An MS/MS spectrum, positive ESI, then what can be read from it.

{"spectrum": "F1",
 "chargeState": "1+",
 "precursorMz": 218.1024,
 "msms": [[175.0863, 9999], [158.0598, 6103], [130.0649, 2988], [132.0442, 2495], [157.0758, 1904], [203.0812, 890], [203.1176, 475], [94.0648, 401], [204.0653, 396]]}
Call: Composition C9H16NO5+; not identified further. A better scan would help confirm this. Some main peaks are unassigned, so the spectrum may be mixed. Retention time: 1.8 min.

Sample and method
MS platform: Orbitrap Fusion Lumos
Method: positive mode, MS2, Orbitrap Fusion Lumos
Material: marine dissolved organic matter
Project: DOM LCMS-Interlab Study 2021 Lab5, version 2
